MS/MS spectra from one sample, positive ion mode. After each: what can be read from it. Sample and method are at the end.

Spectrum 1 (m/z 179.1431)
57.070 : 85 <C4H9+>
59.050 : 81 <C3H7O+>
81.070 : 135 <C6H9+ (loss of C6H10O)>
84.938 : 79
95.086 : 355 <C7H11+ (loss of C5H8O)>
96.897 : 128
96.938 : 119
102.948 : 98
105.070 : 101 <C8H9+ (loss of C4H10O)>
107.086 : 82 <C8H11+ (loss of C4H8O)>
109.065 : 88 <C7H9O+ (loss of C5H10)>
109.102 : 179 <C8H13+ (loss of C4H6O)>
114.949 : 95
118.967 : 73
119.086 : 180 <C9H11+ (loss of C3H8O)>
121.101 : 280 <C9H13+ (loss of C3H6O)>
123.080 : 154 <C8H11O+ (loss of C4H8)>
133.101 : 130 <C10H13+ (loss of C2H6O)>
135.117 : 447 <C10H15+ (loss of C2H4O)>
137.096 : 469 <C9H13O+ (loss of C3H6)>
137.132 : 249 <C10H17+ (loss of C2H2O)>
137.923 : 250
140.951 : 130
151.148 : 106 <C11H19+ (loss of CO)>
155.933 : 428
155.975 : 577
161.133 : 110 <C12H17+ (loss of H2O)>
179.143 : 1000 <precursor>
ID: Likely formula C12H18O ([M+H]+, ion C12H19O+). Retention time: 556 s.

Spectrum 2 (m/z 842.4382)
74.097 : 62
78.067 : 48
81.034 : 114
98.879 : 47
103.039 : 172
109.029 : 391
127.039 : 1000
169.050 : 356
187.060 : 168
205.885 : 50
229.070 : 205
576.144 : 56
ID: Small ions: 127.039 C6H7O3+, 109.029 C6H5O2+, 103.039 C4H7O3+, 81.034 C5H5O+, 74.097 C4H12N+. Retention time: 558 s.

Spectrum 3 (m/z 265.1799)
57.071 : 1000 <C4H9+>
81.070 : 38
96.070 : 32
109.101 : 34
121.064 : 34
121.101 : 39
135.043 : 31
149.095 : 38
163.111 : 38
181.064 : 86
191.106 : 69 <C12H15O2+ (loss of C4H10O)>
208.088 : 47
209.117 : 98
219.174 : 99 <C15H23O+ (loss of CH2O2)>
222.105 : 33
237.126 : 115
265.181 : 568 <precursor>
ID: Composition C16H25O3+; not identified further. This scan alone may not settle the call. Retention time: 560 s.

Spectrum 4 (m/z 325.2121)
55.055 : 49 <C4H7+>
69.071 : 62 <C5H9+>
80.948 : 92
81.070 : 67 <C6H9+>
82.066 : 69 <C5H8N+>
84.081 : 130 <C5H10N+>
95.017 : 62
95.086 : 116 <C7H11+>
96.081 : 67 <C6H10N+>
110.060 : 79 <C6H8NO+>
112.076 : 90 <C6H10NO+>
114.091 : 72 <C6H12NO+>
138.128 : 395 <C9H16N+>
142.087 : 89 <C7H12NO2+>
144.102 : 177 <C7H14NO2+>
182.118 : 62 <C10H16NO2+>
193.135 : 126 <C11H17N2O+>
223.144 : 516
255.171 : 84 <C13H23N2O3+ (loss of C4H6O)>
263.175 : 144 <C15H23N2O2+ (loss of C2H6O2)>
265.158 : 65
293.185 : 411
295.200 : 299
303.320 : 148
325.212 : 1000 <precursor>
ID: Best ion formula, uncertain: C17H29N2O4+. Retention time: 560 s.

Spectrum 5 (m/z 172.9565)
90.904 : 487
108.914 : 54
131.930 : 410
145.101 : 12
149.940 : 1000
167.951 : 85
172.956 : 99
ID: Reads as inorganic or metal-containing ion. Retention time: 561 s.

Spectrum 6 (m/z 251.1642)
57.071 : 1000 <C4H9+ (*C(C)(C)C)>
81.071 : 10
95.049 : 17
95.086 : 17
98.985 : 24
109.101 : 13
121.101 : 15
123.081 : 19
139.039 : 194 <C7H7O3+>
177.090 : 26
195.101 : 919 <C11H15O3+ (*c1cc(C(=O)O)cc(C(C)(C)C)c1O)>
209.132 : 11
227.945 : 10
233.152 : 16
251.164 : 653 <precursor>
ID: Likely 3,5-Di-Tert-Butyl-4-Hydroxybenzoic Acid, CC(C)(C)c1cc(C(=O)O)cc(C(C)(C)C)c1O (C15H22O3, [M+H]+). Retention time: 562 s.
Chance of each structure for C15H22O3 [M+H]+: 3,5-Di-Tert-Butyl-4-Hydroxybenzoic Acid, CC(C)(C)c1cc(C(=O)O)cc(C(C)(C)C)c1O 71%; something else 29%

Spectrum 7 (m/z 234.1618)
55.055 : 414 <C4H7+>
57.071 : 374 <C4H9+>
67.055 : 98 <C5H7+>
69.070 : 553 <C5H9+>
71.050 : 73 <C4H7O+>
71.086 : 156 <C5H11+>
72.081 : 96 <C4H10N+>
81.070 : 284 <C6H9+>
83.086 : 971 <C6H11+>
85.065 : 67 <C5H9O+>
86.061 : 175 <C4H8NO+>
88.076 : 113 <C4H10NO+>
93.070 : 137 <C7H9+>
95.086 : 226 <C7H11+>
97.065 : 229 <C6H9O+>
97.102 : 636 <C7H13+>
100.076 : 288 <C5H10NO+>
107.086 : 238 <C8H11+>
109.101 : 95 <C8H13+>
111.081 : 210 <C7H11O+>
114.092 : 239 <C6H12NO+>
121.101 : 208 <C9H13+>
125.096 : 148 <C8H13O+>
128.107 : 109 <C7H14NO+>
163.148 : 478
181.159 : 244
198.185 : 276 <C12H24NO+ (loss of HCl)>
234.162 : 1000 <precursor>
ID: Best ion formula, uncertain: C12H25ClNO+. Retention time: 564 s.
Chance of each structure for C12H24ClNO [M+H]+: 12-chlorododecanamide, NC(=O)CCCCCCCCCCCCl 37%; something else 63%

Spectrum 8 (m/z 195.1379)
57.071 : 623 <C4H9+>
59.050 : 86 <C3H7O+>
67.055 : 76 <C5H7+>
69.070 : 87 <C5H9+>
81.070 : 103 <C6H9+>
83.930 : 67
89.060 : 79
93.070 : 156 <C7H9+>
95.050 : 1000 <C6H7O+>
95.086 : 246 <C7H11+>
107.086 : 192 <C8H11+ (loss of C4H8O2)>
109.101 : 558 <C8H13+ (loss of C4H6O2)>
111.081 : 292 <C7H11O+ (loss of C5H8O)>
121.028 : 103
123.081 : 86 <C8H11O+ (loss of C4H8O)>
123.117 : 111 <C9H15+ (loss of C3H4O2)>
125.096 : 149 <C8H13O+ (loss of C4H6O)>
135.080 : 100 <C9H11O+ (loss of C3H8O)>
135.118 : 76 <C10H15+ (loss of C2H4O2)>
139.075 : 163 <C8H11O2+ (loss of C4H8)>
149.060 : 229
149.132 : 363 <C11H17+ (loss of CH2O2)>
151.148 : 72 <C11H19+ (loss of CO2)>
153.091 : 78 <C9H13O2+ (loss of C3H6)>
167.070 : 674
167.143 : 228 <C11H19O+ (loss of CO)>
172.978 : 77
195.138 : 348 <precursor>
ID: Likely formula C12H18O2 ([M+H]+, ion C12H19O2+). Retention time: 565 s.

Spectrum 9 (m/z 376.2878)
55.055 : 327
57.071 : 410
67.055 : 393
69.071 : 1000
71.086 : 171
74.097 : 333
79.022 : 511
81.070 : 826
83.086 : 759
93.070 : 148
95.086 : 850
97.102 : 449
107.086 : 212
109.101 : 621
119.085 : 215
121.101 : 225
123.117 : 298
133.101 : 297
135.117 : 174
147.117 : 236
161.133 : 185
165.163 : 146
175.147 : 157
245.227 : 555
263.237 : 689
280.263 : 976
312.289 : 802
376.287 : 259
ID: Formula candidates: C20H42NO3S+ 0.62. Top candidate: [M+H]+ of C20H41NO3S. Under C20H42NO3S+: main product ions: 280.263 C18H34NO+, 263.237 C18H31O+, 245.227 C18H29+, 165.163 C12H21+, 161.133 C12H17+, 147.117 C11H15+, 135.117 C10H15+, 133.101 C10H13+, 123.117 C9H15+, 121.101 C9H13+, 119.085 C9H11+, 109.101 C8H13+, 107.086 C8H11+, 97.102 C7H13+, 95.086 C7H11+, 93.070 C7H9+, 83.086 C6H11+, 81.070 C6H9+, 79.022 C2H7OS+, 74.097 C4H12N+, 71.086 C5H11+, 69.071 C5H9+, 67.055 C5H7+, 57.071 C4H9+, 55.055 C4H7+. Retention time: 565 s.

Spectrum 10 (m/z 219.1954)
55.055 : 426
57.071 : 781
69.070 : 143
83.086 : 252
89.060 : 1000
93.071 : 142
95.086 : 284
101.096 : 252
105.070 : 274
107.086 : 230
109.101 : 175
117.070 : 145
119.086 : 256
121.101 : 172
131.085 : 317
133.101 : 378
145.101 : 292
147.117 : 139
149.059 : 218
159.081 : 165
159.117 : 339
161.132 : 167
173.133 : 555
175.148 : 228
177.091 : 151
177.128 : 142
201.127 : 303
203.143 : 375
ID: Composition C12H27O3+; not identified further. Retention time: 565 s.

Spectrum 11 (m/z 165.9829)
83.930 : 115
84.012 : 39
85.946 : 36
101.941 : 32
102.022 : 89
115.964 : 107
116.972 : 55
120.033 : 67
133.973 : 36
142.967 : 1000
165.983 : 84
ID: Reads as inorganic or metal-containing ion. Retention time: 566 s.

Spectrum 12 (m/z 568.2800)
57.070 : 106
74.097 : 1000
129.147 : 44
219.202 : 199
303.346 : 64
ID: Small ions: 74.097 C4H12N+, 57.070 C4H9+. Retention time: 566 s.

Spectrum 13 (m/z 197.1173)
55.055 : 27
57.071 : 681 <C4H9+>
67.055 : 32
69.034 : 38
71.050 : 59 <C4H7O+>
80.948 : 32
81.034 : 82 <C5H5O+>
81.070 : 43 <C6H9+>
93.070 : 26
95.050 : 173 <C6H7O+>
95.086 : 57 <C7H11+>
97.029 : 488 <C5H5O2+>
99.044 : 208 <C5H7O2+ (loss of C6H10O)>
107.085 : 36
109.065 : 22
109.101 : 79 <C8H13+ (loss of C3H4O3)>
113.060 : 51 <C6H9O2+ (loss of C5H8O)>
123.044 : 371 <C7H7O2+ (loss of C4H10O)>
133.100 : 23
137.096 : 82 <C9H13O+ (loss of C2H4O2)>
141.055 : 1000 <C7H9O3+ (loss of C4H8)>
141.090 : 44
151.112 : 257 <C10H15O+ (loss of CH2O2)>
151.148 : 26
169.100 : 30
179.107 : 640 <C11H15O2+ (loss of H2O)>
182.108 : 28
197.116 : 418 <precursor>
ID: Likely formula C11H16O3 ([M+H]+, ion C11H17O3+). Retention time: 570 s.

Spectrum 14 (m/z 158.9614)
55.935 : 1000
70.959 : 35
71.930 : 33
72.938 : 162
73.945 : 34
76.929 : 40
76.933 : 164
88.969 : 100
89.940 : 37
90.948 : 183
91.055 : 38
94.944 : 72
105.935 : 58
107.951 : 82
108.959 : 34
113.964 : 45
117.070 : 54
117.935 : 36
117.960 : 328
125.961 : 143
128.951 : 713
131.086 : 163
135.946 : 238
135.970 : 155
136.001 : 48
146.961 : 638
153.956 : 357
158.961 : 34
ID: Reads as inorganic or metal-containing ion. Retention time: 570 s.

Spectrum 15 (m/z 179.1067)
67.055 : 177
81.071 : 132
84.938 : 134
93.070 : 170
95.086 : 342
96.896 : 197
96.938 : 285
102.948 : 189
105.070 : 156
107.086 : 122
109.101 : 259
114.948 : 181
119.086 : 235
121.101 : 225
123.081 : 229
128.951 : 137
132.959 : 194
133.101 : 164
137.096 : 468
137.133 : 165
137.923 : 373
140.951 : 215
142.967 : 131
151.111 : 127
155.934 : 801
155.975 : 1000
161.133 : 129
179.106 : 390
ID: Likely formula C11H14O2 ([M+H]+, ion C11H15O2+). Retention time: 571 s.

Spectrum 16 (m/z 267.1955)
55.055 : 50 <C4H7+>
57.034 : 72 <C3H5O+>
57.071 : 897 <C4H9+>
67.055 : 66 <C5H7+>
69.071 : 63 <C5H9+>
71.086 : 52 <C5H11+>
81.070 : 94 <C6H9+>
95.086 : 85 <C7H11+>
109.065 : 263 <C7H9O+>
109.101 : 69 <C8H13+>
111.081 : 47 <C7H11O+>
117.991 : 60
121.101 : 60 <C9H13+>
127.076 : 104 <C7H11O2+>
136.001 : 52
137.061 : 56 <C8H9O2+>
161.095 : 61
165.127 : 47 <C11H17O+>
193.122 : 126 <C12H17O2+ (loss of C4H10O)>
211.111 : 77
211.133 : 1000 <C12H19O3+ (loss of C4H8)>
220.884 : 46
221.132 : 48
221.153 : 46 <C14H21O2+ (loss of C2H6O)>
221.189 : 48
225.128 : 68
249.186 : 46 <C16H25O2+ (loss of H2O)>
267.195 : 124 <precursor>
ID: Likely formula C16H26O3 ([M+H]+, ion C16H27O3+). Retention time: 573 s.

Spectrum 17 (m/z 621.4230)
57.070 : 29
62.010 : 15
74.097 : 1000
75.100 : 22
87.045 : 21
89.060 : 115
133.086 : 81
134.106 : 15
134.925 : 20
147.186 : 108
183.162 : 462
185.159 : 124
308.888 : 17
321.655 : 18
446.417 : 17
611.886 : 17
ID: Small ions: 133.086 C6H13O3+, 89.060 C4H9O2+, 74.097 C4H12N+. Retention time: 574 s.

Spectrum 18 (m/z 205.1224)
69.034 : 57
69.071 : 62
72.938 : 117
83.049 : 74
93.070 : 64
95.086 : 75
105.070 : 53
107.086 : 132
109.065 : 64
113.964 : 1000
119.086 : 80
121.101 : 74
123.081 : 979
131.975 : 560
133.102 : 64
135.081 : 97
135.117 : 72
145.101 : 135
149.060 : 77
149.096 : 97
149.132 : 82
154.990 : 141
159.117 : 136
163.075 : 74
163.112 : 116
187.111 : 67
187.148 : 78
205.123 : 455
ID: Composition C13H17O2+; not identified further. Retention time: 575 s.

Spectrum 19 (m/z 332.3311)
58.066 : 363 <C3H8N+>
74.097 : 20
91.055 : 889 <C7H7+>
142.068 : 14
149.060 : 13
151.906 : 12
179.850 : 13
216.998 : 49
217.025 : 87
235.000 : 15
240.268 : 343 <C16H34N+ (loss of C7H8)>
303.326 : 26
314.999 : 18
332.331 : 1000 <precursor>
ID: [M]+ of C23H42N; probably Benzyl-dimethyl-tetradecylammonium, CCCCCCCCCCCCCC[N+](C)(C)Cc1ccccc1 or a near isomer. Class: Benzene and substituted derivatives. Retention time: 575 s.
Chance of each structure for C23H42N [M]+: Benzyl-dimethyl-tetradecylammonium, CCCCCCCCCCCCCC[N+](C)(C)Cc1ccccc1 79%; something else 21%

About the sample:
Source given for the study: environmental samples
MS platform: Q Exactive
This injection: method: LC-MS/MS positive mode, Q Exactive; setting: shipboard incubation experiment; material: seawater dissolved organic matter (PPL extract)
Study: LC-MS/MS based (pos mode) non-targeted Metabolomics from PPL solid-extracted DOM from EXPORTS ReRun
Tags: dom, EXPORTS, Marine Metabolomics
Accession: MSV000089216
